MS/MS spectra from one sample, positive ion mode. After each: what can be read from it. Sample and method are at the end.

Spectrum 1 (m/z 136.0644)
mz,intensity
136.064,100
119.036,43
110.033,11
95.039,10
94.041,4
Tentative composition C4H11ClN3+. Elutes at 2.3 min.
Peaks:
94.041 C3H9ClN+
119.036 C4H8ClN2+
136.064 C4H11ClN3+ precursor

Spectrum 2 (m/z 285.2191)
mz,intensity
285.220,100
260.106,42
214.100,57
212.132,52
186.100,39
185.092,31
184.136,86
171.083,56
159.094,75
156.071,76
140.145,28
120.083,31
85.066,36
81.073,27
Low-mass fragments fit 140.145 C9H18N+, 85.066 C5H9O+. Elutes at 2.3 min.

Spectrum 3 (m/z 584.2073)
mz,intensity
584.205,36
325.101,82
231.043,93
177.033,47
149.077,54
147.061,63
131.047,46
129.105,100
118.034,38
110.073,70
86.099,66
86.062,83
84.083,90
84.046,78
Ion C21H38N5O10S2+, likely [M+H]+ of C21H37N5O10S2; structure open. A better scan would help confirm this. Elutes at 2.4 min.
Possible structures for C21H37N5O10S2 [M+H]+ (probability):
CC(C)(CO)C(O)C(=O)NCCC(=O)NCCSSCC(NC(=O)CCC(N)C(=O)O)C(=O)NCC(=O)O (in silico), p=0.19
not listed, p=0.81
Peaks:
118.034 C4H8NOS+
584.205 C21H38N5O10S2+ precursor

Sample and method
Organism or sample type: Mus musculus
Acquired on: maXis
This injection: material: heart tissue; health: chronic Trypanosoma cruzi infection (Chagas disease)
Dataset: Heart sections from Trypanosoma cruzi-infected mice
